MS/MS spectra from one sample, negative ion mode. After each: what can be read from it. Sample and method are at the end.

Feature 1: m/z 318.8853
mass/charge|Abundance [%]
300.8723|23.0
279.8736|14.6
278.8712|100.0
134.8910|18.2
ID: Likely inorganic or metal-containing ion. A better scan would help confirm this. RT = 11.6 min

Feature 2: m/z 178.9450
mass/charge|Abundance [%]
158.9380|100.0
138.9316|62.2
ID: Likely inorganic or metal-containing ion. A better scan would help confirm this. RT = 11.6 min

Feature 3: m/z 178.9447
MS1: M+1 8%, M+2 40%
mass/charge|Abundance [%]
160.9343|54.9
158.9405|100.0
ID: Likely inorganic or metal-containing ion. RT = 11.6 min

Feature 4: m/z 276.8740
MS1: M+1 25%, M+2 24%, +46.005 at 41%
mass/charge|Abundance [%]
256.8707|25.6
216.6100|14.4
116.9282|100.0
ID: Likely inorganic or metal-containing ion. A better scan would help confirm this. RT = 11.6 min

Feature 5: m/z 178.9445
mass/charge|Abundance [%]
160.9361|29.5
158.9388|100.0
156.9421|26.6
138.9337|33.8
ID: Likely inorganic or metal-containing ion. A better scan would help confirm this. RT = 11.7 min

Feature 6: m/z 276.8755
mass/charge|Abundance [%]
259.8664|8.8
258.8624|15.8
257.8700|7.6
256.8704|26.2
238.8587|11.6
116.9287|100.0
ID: Likely inorganic or metal-containing ion. RT = 11.7 min

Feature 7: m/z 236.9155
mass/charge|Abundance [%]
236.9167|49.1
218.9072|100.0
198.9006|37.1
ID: Likely inorganic or metal-containing ion. A better scan would help confirm this. RT = 11.8 min

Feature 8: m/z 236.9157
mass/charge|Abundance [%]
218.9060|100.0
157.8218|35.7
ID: Likely inorganic or metal-containing ion. A better scan would help confirm this. RT = 11.8 min

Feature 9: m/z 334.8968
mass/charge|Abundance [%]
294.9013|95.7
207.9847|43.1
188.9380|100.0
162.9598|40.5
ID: Likely inorganic or metal-containing ion. A better scan would help confirm this. RT = 12.0 min

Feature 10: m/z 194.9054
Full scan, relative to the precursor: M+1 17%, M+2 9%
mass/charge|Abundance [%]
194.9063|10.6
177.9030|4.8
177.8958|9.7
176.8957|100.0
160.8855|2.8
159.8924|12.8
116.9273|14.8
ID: Likely inorganic or metal-containing ion. RT = 12.1 min

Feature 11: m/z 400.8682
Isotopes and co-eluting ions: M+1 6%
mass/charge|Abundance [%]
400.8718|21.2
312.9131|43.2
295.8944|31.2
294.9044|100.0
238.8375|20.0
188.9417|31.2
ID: Likely inorganic or metal-containing ion. RT = 12.1 min

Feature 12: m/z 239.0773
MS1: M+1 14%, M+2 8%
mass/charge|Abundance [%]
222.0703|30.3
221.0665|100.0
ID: Likely formula C8H16O8 ([M-H]-, ion C8H15O8-). A better scan would help confirm this. RT = 13.6 min.
Peak assignments: 221.0665 C8H13O7- (loss of H2O)

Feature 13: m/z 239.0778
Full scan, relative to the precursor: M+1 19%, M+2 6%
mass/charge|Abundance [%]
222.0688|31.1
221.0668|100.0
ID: Likely formula C8H16O8 ([M-H]-, ion C8H15O8-). A better scan would help confirm this. RT = 13.7 min.
Peak assignments: 221.0668 C8H13O7- (loss of H2O)

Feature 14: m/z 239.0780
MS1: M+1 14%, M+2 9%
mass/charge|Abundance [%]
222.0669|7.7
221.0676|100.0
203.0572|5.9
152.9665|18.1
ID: Likely formula C8H16O8 ([M-H]-, ion C8H15O8-). A better scan would help confirm this. RT = 13.7 min.
Peak assignments: 203.0572 C8H11O6- (loss of 2 H2O); 221.0676 C8H13O7- (loss of H2O)

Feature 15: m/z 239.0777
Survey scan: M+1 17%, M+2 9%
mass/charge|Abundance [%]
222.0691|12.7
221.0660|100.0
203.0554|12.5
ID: Likely formula C8H16O8 ([M-H]-, ion C8H15O8-). A better scan would help confirm this. RT = 13.7 min.
Peak assignments: 203.0554 C8H11O6- (loss of 2 H2O); 221.0660 C8H13O7- (loss of H2O)
Structure candidates for C8H16O8 [M-H]-, most likely first: 3,4,5,6,7,8-hexahydroxyoctanoic acid, O=C(O)CC(O)C(O)C(O)C(O)C(O)CO 5%; cyclooctane-1,2,3,4,5,6,7,8-octol, OC1C(O)C(O)C(O)C(O)C(O)C(O)C1O 5%; 2,4,5,6,7,8-hexahydroxyoctanoic acid, O=C(O)C(O)CC(O)C(O)C(O)C(O)CO (in silico) 3%; something else 87%

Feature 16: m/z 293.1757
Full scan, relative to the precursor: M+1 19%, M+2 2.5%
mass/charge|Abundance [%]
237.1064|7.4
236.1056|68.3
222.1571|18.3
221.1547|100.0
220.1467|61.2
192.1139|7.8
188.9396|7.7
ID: [M-H]- of C17H26O4; a weak lead is CC(C)(C)C1=CC(O)(CCC(=O)O)C=C(C(C)(C)C)C1=O or something close to it. RT = 13.7 min.
Peak assignments: 220.1467 C14H20O2-•; 221.1547 C14H21O2- (loss of C3H4O2); 236.1056 C13H16O4-•
Structure candidates for C17H26O4 [M-H]-, most likely first: CC(C)(C)C1=CC(O)(CCC(=O)O)C=C(C(C)(C)C)C1=O 34%; 2-(3,5-ditert-butyl-4-hydroxyphenoxy)propanoic acid, CC(Oc1cc(C(C)(C)C)c(O)c(C(C)(C)C)c1)C(=O)O 10%; something else 56%

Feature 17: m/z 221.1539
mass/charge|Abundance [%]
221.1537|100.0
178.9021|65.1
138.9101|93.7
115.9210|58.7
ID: Tentative composition C14H21O2-. A better scan would help confirm this. Some main peaks are unassigned, so the spectrum may be mixed. The spectrum may be mixed. RT = 13.7 min

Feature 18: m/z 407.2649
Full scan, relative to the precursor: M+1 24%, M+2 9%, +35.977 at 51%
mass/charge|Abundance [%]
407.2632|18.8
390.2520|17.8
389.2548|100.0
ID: Tentative composition C20H39O8-. A better scan would help confirm this. RT = 14.3 min.
Peak assignments: 389.2548 C20H37O7- (loss of H2O); 407.2632 C20H39O8- precursor

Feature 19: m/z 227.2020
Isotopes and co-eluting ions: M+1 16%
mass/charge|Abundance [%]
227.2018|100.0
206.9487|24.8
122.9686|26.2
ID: Tentative composition C14H27O2-. RT = 14.7 min

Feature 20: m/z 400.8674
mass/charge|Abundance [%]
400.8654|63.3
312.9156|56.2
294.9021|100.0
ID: Likely inorganic or metal-containing ion. A better scan would help confirm this. RT = 15.0 min

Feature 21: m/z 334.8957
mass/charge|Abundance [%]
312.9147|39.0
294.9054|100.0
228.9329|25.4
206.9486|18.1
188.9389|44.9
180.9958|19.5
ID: Likely inorganic or metal-containing ion. RT = 15.0 min

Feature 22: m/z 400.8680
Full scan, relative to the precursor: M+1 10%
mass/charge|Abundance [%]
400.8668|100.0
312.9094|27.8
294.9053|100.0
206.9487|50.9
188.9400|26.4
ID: Likely inorganic or metal-containing ion. RT = 15.0 min

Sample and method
Species: Asparagopsis taxiformis
Mass spectrometer: Bruker timsTOF
Preparation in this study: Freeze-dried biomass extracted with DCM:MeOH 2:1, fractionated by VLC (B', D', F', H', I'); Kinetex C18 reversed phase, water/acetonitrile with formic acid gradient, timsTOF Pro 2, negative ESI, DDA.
Sample metadata: time: Fall; material: gametophyte thalli; sampling year: 2021; sample source: sample; month: 10
Dataset: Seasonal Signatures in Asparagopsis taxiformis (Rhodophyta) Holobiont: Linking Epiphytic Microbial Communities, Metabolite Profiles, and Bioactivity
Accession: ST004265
